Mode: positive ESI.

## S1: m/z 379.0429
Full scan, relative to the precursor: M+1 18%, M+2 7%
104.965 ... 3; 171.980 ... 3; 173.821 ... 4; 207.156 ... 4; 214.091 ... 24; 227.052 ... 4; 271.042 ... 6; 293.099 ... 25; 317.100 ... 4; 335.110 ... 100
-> Composition C15H16KO9+; not identified further. Another ion of the same compound would help confirm this. It comes off at 6.2 min. Energy setting: 30.

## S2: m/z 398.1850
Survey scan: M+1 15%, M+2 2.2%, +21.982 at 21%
69.070 ... 8 C5H9+; 85.029 ... 3; 95.086 ... 2; 111.117 ... 3; 137.096 ... 2; 139.112 ... 3; 175.115 ... 4; 203.110 ... 100 C10H19O2S+; 236.132 ... 58 C10H22NO3S+
-> Ion C16H32NO8S+, likely [M+H]+ of C16H31NO8S; structure open. Confidence 0.83. It comes off at 5.9 min. Energy setting: 30.

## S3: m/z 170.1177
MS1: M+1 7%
79.054 ... 9 C6H7+ (loss of C3H9NO2); 83.086 ... 18 C6H11+ (loss of C3H5NO2); 97.101 ... 29 C7H13+ (loss of C2H3NO2); 107.086 ... 26 C8H11+ (loss of CH5NO2); 110.071 ... 100; 124.112 ... 14 C8H14N+ (loss of CH2O2); 125.096 ... 31 C8H13O+ (loss of CH3NO); 135.081 ... 13 C9H11O+ (loss of H2O + NH3); 142.123 ... 12 C8H16NO+ (loss of CO); 170.118 ... 24 C9H16NO2+ precursor
-> Composition C9H16NO2+; not identified further. Confidence 0.99. It comes off at 6.1 min. Energy setting: 30.

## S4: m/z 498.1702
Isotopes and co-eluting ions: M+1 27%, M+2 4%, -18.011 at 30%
85.029 ... 4; 130.065 ... 100 C9H8N+; 142.065 ... 16 C10H8N+; 143.073 ... 14 C10H9N+•; 169.077 ... 2; 201.048 ... 12 C11H9N2S+; 207.059 ... 9 C10H11N2OS+; 219.059 ... 47 C11H11N2OS+; 259.124 ... 3
-> Tentative composition C25H28N3O6S+. Confidence 0.77. It comes off at 6.0 min. Energy setting: 30.

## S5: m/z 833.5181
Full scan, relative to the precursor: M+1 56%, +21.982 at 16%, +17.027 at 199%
67.054 ... 8 C5H7+; 71.086 ... 9 C5H11+; 79.054 ... 6 C6H7+; 81.070 ... 12 C6H9+; 85.101 ... 7 C6H13+; 93.070 ... 9 C7H9+; 95.086 ... 14 C7H11+; 109.101 ... 8 C8H13+; 121.101 ... 7 C9H13+; 573.488 ... 100 C37H65O4+
-> A weak lead: PI 34:3, C43H77O13P, [M+H]+. Confidence 0.52. It comes off at 5.8 min. Energy setting: 30.

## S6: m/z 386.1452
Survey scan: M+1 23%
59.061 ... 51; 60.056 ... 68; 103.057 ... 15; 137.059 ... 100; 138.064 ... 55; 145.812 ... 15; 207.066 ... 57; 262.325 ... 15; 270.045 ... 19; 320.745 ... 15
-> Fragments with one fitting formula: 59.061 C2H7N2+. It comes off at 6.3 min. Energy setting: 30.

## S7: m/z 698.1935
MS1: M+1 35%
147.044 ... 2; 175.039 ... 16 C10H7O3+; 207.065 ... 100 C11H11O4+
-> Ion C30H36NO18+, likely [M+NH4]+ of C30H32O18; structure open. Confidence 0.87. It comes off at 6.0 min. Energy setting: 30.

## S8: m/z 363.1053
99.044 ... 7 C5H7O2+; 157.011 ... 100 C4H6NaO5+; 161.096 ... 11 C11H13O+; 175.039 ... 23 C10H7O3+; 207.066 ... 48 C11H11O4+; 216.088 ... 53; 229.048 ... 56 C11H10NaO4+; 229.084 ... 14 C12H14NaO3+; 247.095 ... 9 C12H16NaO4+; 363.105 ... 48 C16H20NaO8+ precursor
-> Ion C16H20NaO8+, likely [M+Na]+ of C16H20O8; structure open. Confidence 0.80. The spectrum may be mixed. It comes off at 6.4 min. Energy setting: 30.
Possible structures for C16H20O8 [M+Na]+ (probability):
- 0.11 COc1cc(C=CC(=O)OCC2OCC(O)C2O)cc(OC)c1O (in silico)
- 0.03 COc1cc(C=CC(=O)OCC(O)COC(C)=O)cc(OC)c1O (in silico)
- 0.86 none of these

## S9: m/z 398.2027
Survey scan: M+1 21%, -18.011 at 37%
58.065 ... 31 C3H8N+; 76.076 ... 100 C3H10NO+
-> Tentative composition C16H32NO10+. Confidence 0.56. It comes off at 6.4 min. Energy setting: 30.

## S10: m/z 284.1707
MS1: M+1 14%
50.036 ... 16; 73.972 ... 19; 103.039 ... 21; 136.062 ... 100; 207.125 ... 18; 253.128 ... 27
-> Neutral losses: CH5N to 253.128. Fragments with one fitting formula: 136.062 C5H6N5+. It comes off at 6.3 min. Energy setting: 30.

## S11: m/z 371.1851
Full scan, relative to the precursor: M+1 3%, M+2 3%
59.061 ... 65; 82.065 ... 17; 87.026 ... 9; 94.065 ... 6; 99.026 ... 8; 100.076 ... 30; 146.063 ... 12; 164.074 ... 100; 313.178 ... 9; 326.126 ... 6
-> Fragments with one fitting formula: 100.076 C5H10NO+, 94.065 C6H8N+, 82.065 C5H8N+, 59.061 C2H7N2+. Ranked ion formulas (unconfirmed): C14H31N2O7S+ (85% of fragment height). It comes off at 6.3 min. Energy setting: 30.

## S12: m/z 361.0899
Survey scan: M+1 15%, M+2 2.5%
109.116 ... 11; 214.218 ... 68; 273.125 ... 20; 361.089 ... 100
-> Composition C13H22KO9+; not identified further. Another ion of the same compound would help confirm this. It comes off at 6.4 min. Energy setting: 30.

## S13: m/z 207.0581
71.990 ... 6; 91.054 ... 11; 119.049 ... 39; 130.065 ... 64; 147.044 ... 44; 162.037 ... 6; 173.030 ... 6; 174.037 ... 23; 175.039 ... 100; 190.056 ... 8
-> Fragments with one fitting formula: 130.065 C9H8N+, 91.054 C7H7+. The spectrum may be mixed. It comes off at 6.0 min. Energy setting: 30.

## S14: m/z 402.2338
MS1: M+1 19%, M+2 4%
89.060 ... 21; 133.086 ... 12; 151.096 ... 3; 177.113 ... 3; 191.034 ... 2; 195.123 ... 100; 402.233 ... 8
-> Ranked ion formulas (unconfirmed): C16H36NO10+ (94% of fragment height). Top candidate: [M+NH4]+ of C16H32O10. Under C16H36NO10+: fragment formulas: 195.123 C8H19O5+, 133.086 C6H13O3+, 89.060 C4H9O2+. It comes off at 6.4 min. Energy setting: 30.

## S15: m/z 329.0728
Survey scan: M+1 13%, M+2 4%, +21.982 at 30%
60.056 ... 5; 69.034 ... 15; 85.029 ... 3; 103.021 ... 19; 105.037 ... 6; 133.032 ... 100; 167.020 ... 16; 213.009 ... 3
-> Neutral losses: C6H10O5 to 167.020. Fragments with one fitting formula: 69.034 C4H5O+. Ranked ion formulas (unconfirmed): C11H21O7S2+ (84% of fragment height). It comes off at 6.2 min. Energy setting: 30.

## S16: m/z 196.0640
81.070 ... 7 C6H9+; 84.045 ... 8 C4H6NO+; 95.086 ... 9; 100.076 ... 9 C5H10NO+ (loss of CH4O3S); 196.064 ... 100 C6H14NO4S+ precursor
-> Tentative composition C6H14NO4S+. Confidence 0.88. The spectrum may be mixed. It comes off at 6.2 min. Energy setting: 30.

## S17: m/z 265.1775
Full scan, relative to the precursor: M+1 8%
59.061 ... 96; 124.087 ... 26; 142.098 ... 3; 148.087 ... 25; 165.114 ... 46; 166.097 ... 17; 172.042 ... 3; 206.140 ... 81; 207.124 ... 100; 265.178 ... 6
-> Ranked ion formulas (unconfirmed): C12H21N6O+ (97% of fragment height). Top candidate: [M+H]+ of C12H20N6O. Under C12H21N6O+: assigned ions: 207.124 C10H15N4O+, 206.140 C10H16N5+, 166.097 C8H12N3O+, 165.114 C8H13N4+, 148.087 C8H10N3+, 124.087 C6H10N3+, 59.061 C2H7N2+. It comes off at 6.2 min. Energy setting: 30.

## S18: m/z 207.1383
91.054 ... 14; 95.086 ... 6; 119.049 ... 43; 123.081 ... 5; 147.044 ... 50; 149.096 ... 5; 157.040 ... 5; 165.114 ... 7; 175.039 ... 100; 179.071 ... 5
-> Composition C13H19O2+; not identified further. This scan alone may not settle the call. Some main peaks are unassigned, so the spectrum may be mixed. The spectrum may be mixed. It comes off at 6.4 min. Energy setting: 30.

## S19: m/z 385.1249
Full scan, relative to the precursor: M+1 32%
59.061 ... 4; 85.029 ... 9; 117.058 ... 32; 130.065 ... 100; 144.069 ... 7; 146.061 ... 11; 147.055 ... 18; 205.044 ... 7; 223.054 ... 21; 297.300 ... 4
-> Ion C17H23N2O6S+, likely [M+H]+ of C17H22N2O6S; structure open. The selected precursor is its M+2 isotope peak. Confidence 0.71. It comes off at 6.1 min. Energy setting: 30.

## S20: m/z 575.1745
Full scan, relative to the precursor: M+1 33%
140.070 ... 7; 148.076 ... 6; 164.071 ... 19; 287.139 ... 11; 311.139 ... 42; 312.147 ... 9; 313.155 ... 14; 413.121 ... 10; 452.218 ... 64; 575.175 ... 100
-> Neutral losses: C6H10O5 to 413.121. Fragments with one fitting formula: 140.070 C7H10NO2+. It comes off at 6.4 min. Energy setting: 30.

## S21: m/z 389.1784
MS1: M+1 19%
157.011 ... 1 C4H6NaO5+; 203.053 ... 2 C6H12NaO6+; 209.116 ... 1; 271.115 ... 14 C11H20NaO6+; 299.111 ... 1 C12H20NaO7+ (loss of C4H10O2); 389.179 ... 100 C16H30NaO9+ precursor
-> Tentative composition C16H30NaO9+. Confidence 0.71. It comes off at 6.2 min. Energy setting: 30.

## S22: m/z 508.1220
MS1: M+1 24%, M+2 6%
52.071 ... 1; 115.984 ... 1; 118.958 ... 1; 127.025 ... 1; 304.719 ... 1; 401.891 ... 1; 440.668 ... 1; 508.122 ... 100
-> Composition C21H27KNO11+; not identified further. Another ion of the same compound would help confirm this. It comes off at 6.3 min. Energy setting: 30.

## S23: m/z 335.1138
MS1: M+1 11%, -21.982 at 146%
127.039 ... 1; 137.060 ... 2 C8H9O2+; 138.063 ... 2; 160.076 ... 1; 271.116 ... 22 C11H20NaO6+ (loss of CH4OS); 271.145 ... 1; 320.090 ... 2; 335.114 ... 100 C12H24NaO7S+ precursor
-> Ion C12H24NaO7S+, likely [M+Na]+ of C12H24O7S; structure open. Another ion of the same compound would help confirm this. Confidence 0.71. It comes off at 6.3 min. Energy setting: 30.

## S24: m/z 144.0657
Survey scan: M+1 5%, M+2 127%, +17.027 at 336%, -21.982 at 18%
59.023 ... 2; 84.044 ... 100 C4H6NO+ (loss of C2H4O2); 112.039 ... 3; 144.066 ... 26 C6H10NO3+ precursor
-> Ion C6H10NO3+, likely [M+H]+ of C6H9NO3; structure open. Confidence 0.73. It comes off at 5.9 min. Energy setting: 30.
Possible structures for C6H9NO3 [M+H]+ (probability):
- 0.12 Methyl L-pyroglutamate, COC(=O)C1CCC(O)=N1
- 0.88 none of these

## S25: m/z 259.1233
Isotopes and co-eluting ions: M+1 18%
130.065 ... 6 C9H8N+; 142.065 ... 1 C10H8N+; 217.089 ... 1; 218.097 ... 1 C16H12N+ (loss of C2H3N); 232.113 ... 1 C17H14N+ (loss of HCN); 242.097 ... 2 C18H12N+ (loss of NH3); 243.091 ... 1 C17H11N2+ (loss of CH4); 244.100 ... 4 C17H12N2+•; 257.108 ... 8; 259.123 ... 100 C18H15N2+ precursor
-> Composition C18H15N2+; not identified further. Confidence 1.00. It comes off at 6.0 min. Energy setting: 30.

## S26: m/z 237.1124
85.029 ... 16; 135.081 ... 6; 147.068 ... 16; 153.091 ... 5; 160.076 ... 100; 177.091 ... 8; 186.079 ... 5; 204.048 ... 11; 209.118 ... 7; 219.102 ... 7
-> Composition C13H17O4+; not identified further. This scan alone may not settle the call. Some main peaks are unassigned, so the spectrum may be mixed. The spectrum may be mixed. It comes off at 6.0 min. Energy setting: 30.

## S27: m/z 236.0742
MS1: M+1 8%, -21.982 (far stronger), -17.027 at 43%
121.111 ... 7; 141.000 ... 13 C6H5O2S+ (loss of C6H9N); 219.048 ... 100 C12H11O2S+ (loss of NH3)
-> Tentative composition C12H14NO2S+. Confidence 0.89. It comes off at 6.3 min. Energy setting: 30.

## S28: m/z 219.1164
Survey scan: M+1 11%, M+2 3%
82.065 ... 6 C5H8N+; 87.026 ... 3 C4H7S+; 90.055 ... 34 C3H8NO2+; 95.049 ... 6 C6H7O+; 130.069 ... 9 C6H12NS+ (loss of C3H7NO2); 131.053 ... 50 C6H11OS+ (loss of C3H8N2O); 141.001 ... 11; 160.076 ... 11; 186.079 ... 14; 219.116 ... 100 C9H19N2O2S+ precursor
-> Ion C9H19N2O2S+, likely [M+H]+ of C9H18N2O2S; structure open. Confidence 0.89. It comes off at 6.0 min. Energy setting: 30.

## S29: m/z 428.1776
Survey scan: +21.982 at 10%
61.011 ... 7 C2H5S+; 83.073 ... 10; 96.081 ... 13 C6H10N+; 96.978 ... 7 CH5OS2+; 110.096 ... 9 C7H12N+; 148.112 ... 9 C10H14N+; 150.128 ... 15 C10H16N+; 152.143 ... 100 C10H18N+; 198.131 ... 35 C11H20NS+; 266.125 ... 36 C11H24NO2S2+
-> Tentative composition C17H34NO7S2+. Confidence 0.54. It comes off at 6.3 min. Energy setting: 30.
Possible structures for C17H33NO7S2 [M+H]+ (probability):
- 0.15 C[S+]([O-])CCCCCCCCCC(=NO)SC1OC(CO)C(O)C(O)C1O (in silico)
- 0.85 none of these

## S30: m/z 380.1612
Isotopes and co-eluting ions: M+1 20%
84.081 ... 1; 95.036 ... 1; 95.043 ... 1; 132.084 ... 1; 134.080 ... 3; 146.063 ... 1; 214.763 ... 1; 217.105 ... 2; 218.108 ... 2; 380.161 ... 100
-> Neutral losses: C6H10O5 to 218.108. Fragments with one fitting formula: 84.081 C5H10N+. It comes off at 6.4 min. Energy setting: 30.

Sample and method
Organism or sample type: Arabidopsis thaliana
MS platform: Thermo Q Exactive HF hybrid Orbitrap
Sample: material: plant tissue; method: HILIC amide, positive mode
Study: Arabidopsis Nit1 knockout metabolomics
